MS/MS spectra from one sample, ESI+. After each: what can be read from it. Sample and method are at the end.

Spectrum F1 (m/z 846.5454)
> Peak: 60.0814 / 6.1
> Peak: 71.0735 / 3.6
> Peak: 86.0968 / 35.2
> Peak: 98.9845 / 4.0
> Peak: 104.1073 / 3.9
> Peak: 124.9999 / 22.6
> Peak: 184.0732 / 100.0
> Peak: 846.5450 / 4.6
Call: A weak lead: PC 36:4;O4, C44H80NO12P, [M+H]+. Retention time: 3.1 min.
Peak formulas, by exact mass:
- 846.5450 C44H81NO12P+ (precursor)
- 184.0732 C5H15NO4P+
- 124.9999 C2H6O4P+
- 86.0968 C5H12N+
- 60.0814 C3H10N+

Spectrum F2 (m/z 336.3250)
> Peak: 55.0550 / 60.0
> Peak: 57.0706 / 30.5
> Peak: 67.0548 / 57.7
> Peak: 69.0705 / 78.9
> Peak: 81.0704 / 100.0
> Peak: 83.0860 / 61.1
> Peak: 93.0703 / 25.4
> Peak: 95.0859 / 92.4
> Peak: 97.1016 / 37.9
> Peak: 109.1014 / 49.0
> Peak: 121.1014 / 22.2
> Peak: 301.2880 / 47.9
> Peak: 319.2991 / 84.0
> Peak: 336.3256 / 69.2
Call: A weak lead: FA 22:2 amide, C22H41NO, [M+H]+. Retention time: 3.1 min.
Peak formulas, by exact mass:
- 336.3256 C22H42NO+ (precursor)
- 319.2991 C22H39O+ loss of NH3
- 121.1014 C9H13+
- 109.1014 C8H13+
- 97.1016 C7H13+
- 95.0859 C7H11+
- 93.0703 C7H9+
- 83.0860 C6H11+
- 81.0704 C6H9+
- 69.0705 C5H9+
- 67.0548 C5H7+
- 57.0706 C4H9+
- 55.0550 C4H7+

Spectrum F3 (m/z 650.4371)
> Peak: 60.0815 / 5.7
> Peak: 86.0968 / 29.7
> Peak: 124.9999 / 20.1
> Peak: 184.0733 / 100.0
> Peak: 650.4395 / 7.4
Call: Probably PC 25:1;O, C33H65NO9P, as [M]+. Retention time: 3.2 min.
Peak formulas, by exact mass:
- 650.4395 C33H65NO9P+ (precursor)
- 184.0733 C5H15NO4P+
- 124.9999 C2H6O4P+
- 86.0968 C5H12N+
- 60.0815 C3H10N+

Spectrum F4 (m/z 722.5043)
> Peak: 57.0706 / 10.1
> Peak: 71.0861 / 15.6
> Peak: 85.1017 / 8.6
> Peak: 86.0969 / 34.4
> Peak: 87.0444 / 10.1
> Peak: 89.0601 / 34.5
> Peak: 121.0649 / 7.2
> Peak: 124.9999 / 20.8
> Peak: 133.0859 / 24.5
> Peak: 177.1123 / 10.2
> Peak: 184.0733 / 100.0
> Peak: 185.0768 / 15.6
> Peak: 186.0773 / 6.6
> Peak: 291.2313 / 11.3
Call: By mass alone: 89.0601 C4H9O2+, 87.0444 C4H7O2+, 86.0969 C5H12N+, 85.1017 C6H13+, 71.0861 C5H11+, 57.0706 C4H9+. Often a marker: 89.0601 (polyethylene glycol unit); isomers are possible. Retention time: 3.3 min.

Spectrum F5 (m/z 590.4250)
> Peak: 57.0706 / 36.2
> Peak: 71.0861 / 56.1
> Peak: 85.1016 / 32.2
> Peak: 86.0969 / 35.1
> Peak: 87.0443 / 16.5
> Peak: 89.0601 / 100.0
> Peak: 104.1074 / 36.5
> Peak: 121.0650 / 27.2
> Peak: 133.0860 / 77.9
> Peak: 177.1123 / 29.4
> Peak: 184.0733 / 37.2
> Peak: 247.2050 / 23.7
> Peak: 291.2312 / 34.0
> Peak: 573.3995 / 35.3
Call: Losses from the precursor: NH3 to 573.3995. Candidate ion formulas, none certain: C31H60NO9+ (93% of fragment height). Assuming C31H60NO9+: fragments: 573.3995 C31H57O9+, 291.2312 C19H31O2+, 247.2050 C17H27O+, 121.0650 C8H9O+, 87.0443 C4H7O2+, 85.1016 C6H13+, 71.0861 C5H11+, 57.0706 C4H9+. Retention time: 3.3 min.

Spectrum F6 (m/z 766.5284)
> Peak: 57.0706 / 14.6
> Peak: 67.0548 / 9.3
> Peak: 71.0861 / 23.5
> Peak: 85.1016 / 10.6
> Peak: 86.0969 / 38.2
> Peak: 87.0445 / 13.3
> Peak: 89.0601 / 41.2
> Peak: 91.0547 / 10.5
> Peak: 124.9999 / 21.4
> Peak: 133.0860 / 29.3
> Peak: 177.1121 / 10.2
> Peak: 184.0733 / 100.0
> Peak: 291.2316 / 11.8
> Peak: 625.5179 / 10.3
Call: By mass alone: 91.0547 C7H7+, 89.0601 C4H9O2+, 87.0445 C4H7O2+, 86.0969 C5H12N+, 85.1016 C6H13+, 71.0861 C5H11+, 67.0548 C5H7+, 57.0706 C4H9+. Often a marker: 89.0601 (polyethylene glycol unit); isomers are possible. Retention time: 3.3 min.

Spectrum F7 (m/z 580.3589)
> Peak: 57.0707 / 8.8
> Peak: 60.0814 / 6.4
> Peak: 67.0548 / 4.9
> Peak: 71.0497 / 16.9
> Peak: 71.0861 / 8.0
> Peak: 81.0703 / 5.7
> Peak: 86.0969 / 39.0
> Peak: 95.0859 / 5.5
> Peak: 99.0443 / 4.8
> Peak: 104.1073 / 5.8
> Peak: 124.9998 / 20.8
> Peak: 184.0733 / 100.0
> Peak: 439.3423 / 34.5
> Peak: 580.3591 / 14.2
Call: Tentative composition C28H55NO9P+. Likely class: Glycerophospholipids. Retention time: 3.3 min.
Peak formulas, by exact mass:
- 580.3591 C28H55NO9P+ (precursor)
- 439.3423 C26H47O5+
- 184.0733 C5H15NO4P+
- 124.9998 C2H6O4P+
- 104.1073 C5H14NO+
- 99.0443 C5H7O2+
- 95.0859 C7H11+
- 86.0969 C5H12N+
- 81.0703 C6H9+
- 71.0861 C5H11+
- 71.0497 C4H7O+
- 67.0548 C5H7+
- 60.0814 C3H10N+
- 57.0707 C4H9+

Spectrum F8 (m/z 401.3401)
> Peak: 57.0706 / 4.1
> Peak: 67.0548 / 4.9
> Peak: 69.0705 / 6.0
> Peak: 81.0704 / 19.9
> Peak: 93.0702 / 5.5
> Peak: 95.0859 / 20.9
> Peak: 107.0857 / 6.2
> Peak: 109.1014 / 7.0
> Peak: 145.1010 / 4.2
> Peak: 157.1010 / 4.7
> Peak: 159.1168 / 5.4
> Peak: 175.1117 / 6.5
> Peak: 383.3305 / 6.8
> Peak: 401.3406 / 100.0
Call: Likely 7-Oxocholesterol, CC(C)CCCC(C)C1CCC2C3C(=O)C=C4CC(O)CCC4(C)C3CCC12C or a close isomer (C27H44O2, [M+H]+). Retention time: 3.3 min.
Peak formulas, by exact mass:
- 401.3406 C27H45O2+ (precursor)
- 383.3305 C27H43O+ loss of H2O
- 175.1117 C12H15O+
- 159.1168 C12H15+
- 157.1010 C12H13+
- 145.1010 C11H13+
- 109.1014 C8H13+
- 107.0857 C8H11+
- 95.0859 C7H11+
- 93.0702 C7H9+
- 81.0704 C6H9+
- 69.0705 C5H9+
- 67.0548 C5H7+
- 57.0706 C4H9+
Chance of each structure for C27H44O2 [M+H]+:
- 22% 7-Oxocholesterol, CC(C)CCCC(C)C1CCC2C3C(=O)C=C4CC(O)CCC4(C)C3CCC12C
- 6% CC(C)CCCC(C)C1CCC2C3C(=O)C4OC45CCCCC5(C)C3CCC12C
- 4% 7-Dehydrocholesterol 5,6-oxide, CC(C)CCCC(C)C1CCC2C3=CC4OC45CC(O)CCC5(C)C3CCC21C
- 68% something else

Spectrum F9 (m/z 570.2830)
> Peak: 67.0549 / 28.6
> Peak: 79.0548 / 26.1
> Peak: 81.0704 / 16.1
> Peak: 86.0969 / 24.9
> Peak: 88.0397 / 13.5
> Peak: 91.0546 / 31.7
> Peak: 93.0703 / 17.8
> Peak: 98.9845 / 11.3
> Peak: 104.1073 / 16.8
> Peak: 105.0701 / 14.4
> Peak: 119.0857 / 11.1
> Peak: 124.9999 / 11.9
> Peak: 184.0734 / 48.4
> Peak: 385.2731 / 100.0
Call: The ion is C28H45NO9P+. Retention time: 3.3 min.
Peak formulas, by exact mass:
- 184.0734 C5H15NO4P+
- 124.9999 C2H6O4P+
- 119.0857 C9H11+
- 105.0701 C8H9+
- 104.1073 C5H14NO+
- 98.9845 H4O4P+
- 93.0703 C7H9+
- 91.0546 C7H7+
- 88.0397 C3H6NO2+
- 86.0969 C5H12N+
- 81.0704 C6H9+
- 79.0548 C6H7+
- 67.0549 C5H7+

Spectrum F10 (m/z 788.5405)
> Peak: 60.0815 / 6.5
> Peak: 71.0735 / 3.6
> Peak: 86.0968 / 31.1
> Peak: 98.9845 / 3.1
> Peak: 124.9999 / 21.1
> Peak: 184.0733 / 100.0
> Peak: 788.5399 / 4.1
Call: Probably PS 36:2, C42H78NO10P, as [M+H]+. Retention time: 3.3 min.
Peak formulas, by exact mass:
- 788.5399 C42H79NO10P+ (precursor)
- 184.0733 C5H15NO4P+
- 124.9999 C2H6O4P+
- 86.0968 C5H12N+
- 60.0815 C3H10N+

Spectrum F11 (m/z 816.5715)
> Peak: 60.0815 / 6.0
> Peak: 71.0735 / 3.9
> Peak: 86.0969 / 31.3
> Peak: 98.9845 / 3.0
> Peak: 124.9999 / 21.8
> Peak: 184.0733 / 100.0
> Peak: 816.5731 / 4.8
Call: Tentative composition C44H83NO10P+. Likely class: Glycerophospholipids. Retention time: 3.4 min.
Peak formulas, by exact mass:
- 816.5731 C44H83NO10P+ (precursor)
- 184.0733 C5H15NO4P+
- 124.9999 C2H6O4P+
- 86.0969 C5H12N+
- 60.0815 C3H10N+

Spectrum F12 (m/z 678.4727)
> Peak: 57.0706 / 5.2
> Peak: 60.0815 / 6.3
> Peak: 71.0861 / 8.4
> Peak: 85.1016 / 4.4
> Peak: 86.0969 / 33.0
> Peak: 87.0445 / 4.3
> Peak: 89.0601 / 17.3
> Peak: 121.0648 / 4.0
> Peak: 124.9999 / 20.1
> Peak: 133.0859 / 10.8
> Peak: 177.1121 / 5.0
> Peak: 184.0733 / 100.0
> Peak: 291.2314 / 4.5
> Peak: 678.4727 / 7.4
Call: Tentative composition C35H69NO9P+. This scan alone may not settle the call. Retention time: 3.4 min.
Peak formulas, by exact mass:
- 678.4727 C35H69NO9P+ (precursor)
- 291.2314 C19H31O2+
- 184.0733 C5H15NO4P+
- 124.9999 C2H6O4P+
- 87.0445 C4H7O2+
- 86.0969 C5H12N+
- 85.1016 C6H13+
- 71.0861 C5H11+
- 60.0815 C3H10N+
- 57.0706 C4H9+

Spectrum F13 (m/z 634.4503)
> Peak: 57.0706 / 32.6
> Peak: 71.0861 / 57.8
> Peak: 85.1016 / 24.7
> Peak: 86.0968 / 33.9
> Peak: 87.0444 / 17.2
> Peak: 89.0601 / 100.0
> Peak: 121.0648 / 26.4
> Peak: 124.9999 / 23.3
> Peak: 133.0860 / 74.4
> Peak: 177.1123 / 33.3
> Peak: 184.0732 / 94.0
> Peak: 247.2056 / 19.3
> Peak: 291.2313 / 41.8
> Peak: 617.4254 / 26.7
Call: Losses from the precursor: NH3 to 617.4254. By mass alone: 89.0601 C4H9O2+, 87.0444 C4H7O2+, 86.0968 C5H12N+, 85.1016 C6H13+, 71.0861 C5H11+, 57.0706 C4H9+. Often a marker: 89.0601 (polyethylene glycol unit); isomers are possible. Retention time: 3.4 min.

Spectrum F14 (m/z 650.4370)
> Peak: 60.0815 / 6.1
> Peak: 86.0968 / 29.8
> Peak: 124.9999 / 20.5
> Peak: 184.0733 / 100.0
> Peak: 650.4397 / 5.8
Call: Probably PC 25:1;O, C33H65NO9P, as [M]+. Retention time: 3.5 min.
Peak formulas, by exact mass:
- 650.4397 C33H65NO9P+ (precursor)
- 184.0733 C5H15NO4P+
- 124.9999 C2H6O4P+
- 86.0968 C5H12N+
- 60.0815 C3H10N+

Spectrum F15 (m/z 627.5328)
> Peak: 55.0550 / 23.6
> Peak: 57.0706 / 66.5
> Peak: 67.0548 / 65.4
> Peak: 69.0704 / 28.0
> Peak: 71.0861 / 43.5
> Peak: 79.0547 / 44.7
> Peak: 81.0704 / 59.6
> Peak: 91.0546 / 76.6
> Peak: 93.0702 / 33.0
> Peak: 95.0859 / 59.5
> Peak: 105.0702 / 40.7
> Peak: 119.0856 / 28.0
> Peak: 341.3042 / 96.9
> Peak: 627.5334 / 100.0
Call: Tentative composition C41H71O4+. Retention time: 3.5 min.
Peak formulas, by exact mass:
- 627.5334 C41H71O4+ (precursor)
- 341.3042 C21H41O3+
- 119.0856 C9H11+
- 105.0702 C8H9+
- 95.0859 C7H11+
- 93.0702 C7H9+
- 91.0546 C7H7+
- 81.0704 C6H9+
- 79.0547 C6H7+
- 71.0861 C5H11+
- 69.0704 C5H9+
- 67.0548 C5H7+
- 57.0706 C4H9+
- 55.0550 C4H7+

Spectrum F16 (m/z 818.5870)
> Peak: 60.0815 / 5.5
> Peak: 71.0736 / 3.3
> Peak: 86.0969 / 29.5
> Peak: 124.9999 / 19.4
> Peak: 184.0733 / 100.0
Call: A weak lead: PC 36:2;O2, C44H84NO10P, [M+H]+. Retention time: 3.6 min.
Peak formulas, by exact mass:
- 184.0733 C5H15NO4P+
- 124.9999 C2H6O4P+
- 86.0969 C5H12N+
- 60.0815 C3H10N+

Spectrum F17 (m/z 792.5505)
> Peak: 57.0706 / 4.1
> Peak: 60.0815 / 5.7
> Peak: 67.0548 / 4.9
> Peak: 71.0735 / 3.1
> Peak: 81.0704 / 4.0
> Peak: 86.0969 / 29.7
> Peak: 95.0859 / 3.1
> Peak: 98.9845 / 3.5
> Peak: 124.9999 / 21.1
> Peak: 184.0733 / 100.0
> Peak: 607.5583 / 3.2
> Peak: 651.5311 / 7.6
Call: Tentative composition C45H79NO8P+. Likely class: Glycerophospholipids. Retention time: 3.7 min.
Peak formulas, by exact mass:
- 184.0733 C5H15NO4P+
- 124.9999 C2H6O4P+
- 86.0969 C5H12N+
- 81.0704 C6H9+
- 67.0548 C5H7+
- 60.0815 C3H10N+
- 57.0706 C4H9+

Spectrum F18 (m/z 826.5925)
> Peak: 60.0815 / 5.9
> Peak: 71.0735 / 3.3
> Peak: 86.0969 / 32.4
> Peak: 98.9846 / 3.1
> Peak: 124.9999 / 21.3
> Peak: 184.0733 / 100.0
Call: Ion C46H85NO9P+, likely [M+H]+ of C46H84NO9P; structure open. Retention time: 3.7 min.
Peak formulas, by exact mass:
- 184.0733 C5H15NO4P+
- 124.9999 C2H6O4P+
- 86.0969 C5H12N+
- 60.0815 C3H10N+

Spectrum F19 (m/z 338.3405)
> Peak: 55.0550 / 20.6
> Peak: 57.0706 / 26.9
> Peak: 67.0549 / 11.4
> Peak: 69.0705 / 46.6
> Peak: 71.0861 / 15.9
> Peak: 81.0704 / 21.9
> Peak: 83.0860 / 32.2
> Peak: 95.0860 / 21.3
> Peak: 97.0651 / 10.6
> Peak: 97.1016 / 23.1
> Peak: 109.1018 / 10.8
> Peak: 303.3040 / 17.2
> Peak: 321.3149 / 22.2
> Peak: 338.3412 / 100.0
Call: Ion C22H44NO+, likely [M+H]+ of C22H43NO; structure open. Likely class: Fatty Acyls. Retention time: 3.7 min.
Peak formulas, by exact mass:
- 338.3412 C22H44NO+ (precursor)
- 321.3149 C22H41O+ loss of NH3
- 303.3040 C22H39+ loss of H2O + NH3
- 109.1018 C8H13+
- 97.1016 C7H13+
- 97.0651 C6H9O+
- 95.0860 C7H11+
- 83.0860 C6H11+
- 81.0704 C6H9+
- 71.0861 C5H11+
- 69.0705 C5H9+
- 67.0549 C5H7+
- 57.0706 C4H9+
- 55.0550 C4H7+

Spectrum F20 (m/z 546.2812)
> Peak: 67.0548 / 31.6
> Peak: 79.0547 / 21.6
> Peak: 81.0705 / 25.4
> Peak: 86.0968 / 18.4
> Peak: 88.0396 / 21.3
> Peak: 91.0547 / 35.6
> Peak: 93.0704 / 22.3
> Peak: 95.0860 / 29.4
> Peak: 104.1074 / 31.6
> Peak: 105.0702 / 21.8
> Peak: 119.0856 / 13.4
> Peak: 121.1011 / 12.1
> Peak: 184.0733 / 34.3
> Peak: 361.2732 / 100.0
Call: Probably LPS 20:4, C26H44NO9P, as [M+H]+. Retention time: 3.8 min.
Peak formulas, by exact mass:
- 361.2732 C23H37O3+
- 184.0733 C5H15NO4P+
- 121.1011 C9H13+
- 119.0856 C9H11+
- 105.0702 C8H9+
- 104.1074 C5H14NO+
- 95.0860 C7H11+
- 93.0704 C7H9+
- 91.0547 C7H7+
- 88.0396 C3H6NO2+
- 86.0968 C5H12N+
- 81.0705 C6H9+
- 79.0547 C6H7+
- 67.0548 C5H7+

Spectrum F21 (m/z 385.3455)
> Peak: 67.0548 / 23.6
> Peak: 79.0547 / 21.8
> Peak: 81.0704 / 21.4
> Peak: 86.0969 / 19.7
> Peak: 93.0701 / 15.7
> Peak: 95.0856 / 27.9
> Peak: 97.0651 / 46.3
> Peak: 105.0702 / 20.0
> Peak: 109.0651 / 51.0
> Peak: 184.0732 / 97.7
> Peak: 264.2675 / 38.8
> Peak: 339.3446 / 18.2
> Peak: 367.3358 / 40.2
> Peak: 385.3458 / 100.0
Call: Losses from the precursor: H2O to 367.3358. By mass alone: 109.0651 C7H9O+, 105.0702 C8H9+, 97.0651 C6H9O+, 95.0856 C7H11+, 93.0701 C7H9+, 86.0969 C5H12N+, 81.0704 C6H9+, 79.0547 C6H7+, 67.0548 C5H7+. Retention time: 3.8 min.

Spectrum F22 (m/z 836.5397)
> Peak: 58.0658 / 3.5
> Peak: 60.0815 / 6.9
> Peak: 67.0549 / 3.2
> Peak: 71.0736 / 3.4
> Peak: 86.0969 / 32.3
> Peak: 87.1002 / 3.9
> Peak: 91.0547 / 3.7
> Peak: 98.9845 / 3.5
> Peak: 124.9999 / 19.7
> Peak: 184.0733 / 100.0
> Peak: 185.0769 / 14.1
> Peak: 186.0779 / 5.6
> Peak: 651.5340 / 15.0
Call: Ion C46H79NO10P+, likely [M+H]+ of C46H78NO10P; structure open. Likely class: Glycerophospholipids. This scan alone may not settle the call. Retention time: 3.8 min.
Peak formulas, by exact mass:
- 184.0733 C5H15NO4P+
- 124.9999 C2H6O4P+
- 86.0969 C5H12N+
- 60.0815 C3H10N+

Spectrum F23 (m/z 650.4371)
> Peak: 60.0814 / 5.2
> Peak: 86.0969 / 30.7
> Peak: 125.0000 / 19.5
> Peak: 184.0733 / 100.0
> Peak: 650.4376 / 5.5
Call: Probably PC 25:1;O, C33H65NO9P, as [M]+. Retention time: 3.9 min.
Peak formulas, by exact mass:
- 650.4376 C33H65NO9P+ (precursor)
- 184.0733 C5H15NO4P+
- 125.0000 C2H6O4P+
- 86.0969 C5H12N+
- 60.0814 C3H10N+

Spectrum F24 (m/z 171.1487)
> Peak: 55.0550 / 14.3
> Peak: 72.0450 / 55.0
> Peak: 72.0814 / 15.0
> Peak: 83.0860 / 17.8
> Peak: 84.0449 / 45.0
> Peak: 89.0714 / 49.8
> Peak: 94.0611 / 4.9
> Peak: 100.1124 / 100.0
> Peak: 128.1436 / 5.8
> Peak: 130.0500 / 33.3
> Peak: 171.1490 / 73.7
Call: Ion C9H19N2O+, likely [M+H]+ of C9H18N2O; structure open. Retention time: 3.9 min.
Peak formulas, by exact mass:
- 171.1490 C9H19N2O+ (precursor)
- 128.1436 C8H18N+ loss of HNCO
- 100.1124 C6H14N+ loss of C3H5NO
- 89.0714 C3H9N2O+ loss of C6H10
- 84.0449 C4H6NO+ loss of C5H13N
- 83.0860 C6H11+ loss of C3H8N2O
- 72.0814 C4H10N+ loss of C5H9NO
- 72.0450 C3H6NO+ loss of C6H13N
- 55.0550 C4H7+

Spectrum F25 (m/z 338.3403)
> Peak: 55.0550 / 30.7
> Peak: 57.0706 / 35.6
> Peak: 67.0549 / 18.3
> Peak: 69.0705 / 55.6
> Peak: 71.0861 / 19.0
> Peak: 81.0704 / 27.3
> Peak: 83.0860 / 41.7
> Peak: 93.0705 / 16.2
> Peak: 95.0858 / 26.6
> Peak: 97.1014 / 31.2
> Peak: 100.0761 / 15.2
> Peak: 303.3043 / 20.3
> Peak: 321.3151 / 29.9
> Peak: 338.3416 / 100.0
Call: Ion C22H44NO+, likely [M+H]+ of C22H43NO; structure open. Likely class: Fatty Acyls. Retention time: 3.9 min.
Peak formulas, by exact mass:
- 338.3416 C22H44NO+ (precursor)
- 321.3151 C22H41O+ loss of NH3
- 303.3043 C22H39+ loss of H2O + NH3
- 100.0761 C5H10NO+
- 97.1014 C7H13+
- 95.0858 C7H11+
- 93.0705 C7H9+
- 83.0860 C6H11+
- 81.0704 C6H9+
- 71.0861 C5H11+
- 69.0705 C5H9+
- 67.0549 C5H7+
- 57.0706 C4H9+
- 55.0550 C4H7+

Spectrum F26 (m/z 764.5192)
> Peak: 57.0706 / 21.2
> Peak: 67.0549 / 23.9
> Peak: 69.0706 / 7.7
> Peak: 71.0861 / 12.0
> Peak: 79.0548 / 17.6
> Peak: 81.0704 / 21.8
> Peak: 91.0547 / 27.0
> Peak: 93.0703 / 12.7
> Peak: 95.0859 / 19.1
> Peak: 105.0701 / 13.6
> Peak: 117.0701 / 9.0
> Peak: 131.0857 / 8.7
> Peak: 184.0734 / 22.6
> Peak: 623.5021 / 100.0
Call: The ion is C43H75NO8P+. Likely class: Glycerophospholipids. Retention time: 3.9 min.
Peak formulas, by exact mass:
- 184.0734 C5H15NO4P+
- 131.0857 C10H11+
- 117.0701 C9H9+
- 105.0701 C8H9+
- 95.0859 C7H11+
- 93.0703 C7H9+
- 91.0547 C7H7+
- 81.0704 C6H9+
- 79.0548 C6H7+
- 71.0861 C5H11+
- 69.0706 C5H9+
- 67.0549 C5H7+
- 57.0706 C4H9+

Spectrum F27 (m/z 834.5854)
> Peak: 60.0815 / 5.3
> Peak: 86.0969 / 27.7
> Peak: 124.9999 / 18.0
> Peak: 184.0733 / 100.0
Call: A weak lead: PC 36:2;O3, C44H84NO11P, [M+H]+. Retention time: 3.9 min.
Peak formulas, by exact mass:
- 184.0733 C5H15NO4P+
- 124.9999 C2H6O4P+
- 86.0969 C5H12N+
- 60.0815 C3H10N+

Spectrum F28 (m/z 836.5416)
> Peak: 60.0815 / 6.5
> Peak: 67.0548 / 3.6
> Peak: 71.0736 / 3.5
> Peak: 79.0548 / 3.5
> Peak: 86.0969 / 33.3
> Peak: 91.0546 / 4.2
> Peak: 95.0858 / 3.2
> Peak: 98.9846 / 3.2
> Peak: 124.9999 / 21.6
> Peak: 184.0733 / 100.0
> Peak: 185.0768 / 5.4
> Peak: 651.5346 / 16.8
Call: Ion C46H79NO10P+, likely [M+H]+ of C46H78NO10P; structure open. Likely class: Glycerophospholipids. This scan alone may not settle the call. Retention time: 4.0 min.
Peak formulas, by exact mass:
- 184.0733 C5H15NO4P+
- 124.9999 C2H6O4P+
- 91.0546 C7H7+
- 86.0969 C5H12N+
- 60.0815 C3H10N+

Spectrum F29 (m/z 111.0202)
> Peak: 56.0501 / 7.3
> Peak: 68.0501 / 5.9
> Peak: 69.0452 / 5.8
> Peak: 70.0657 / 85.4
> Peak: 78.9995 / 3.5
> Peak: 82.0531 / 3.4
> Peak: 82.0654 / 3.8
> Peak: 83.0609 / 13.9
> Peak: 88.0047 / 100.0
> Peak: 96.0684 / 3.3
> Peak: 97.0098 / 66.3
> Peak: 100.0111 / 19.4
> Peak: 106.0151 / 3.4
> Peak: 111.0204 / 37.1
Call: No confident match or formula. Retention time: 4.0 min.

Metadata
Species: Golden Syrian hamster
MS platform: Q Exactive Plus
Preparation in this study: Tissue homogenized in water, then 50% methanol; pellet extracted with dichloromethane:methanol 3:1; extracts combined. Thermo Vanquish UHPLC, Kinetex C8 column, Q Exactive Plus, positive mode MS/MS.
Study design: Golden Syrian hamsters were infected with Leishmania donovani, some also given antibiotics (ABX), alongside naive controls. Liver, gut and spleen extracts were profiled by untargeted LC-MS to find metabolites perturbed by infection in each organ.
Sample: health: infected with Leishmania donovani; material: liver; method: C8 column, positive mode, Q Exactive Plus; treatment: no antibiotics
Title: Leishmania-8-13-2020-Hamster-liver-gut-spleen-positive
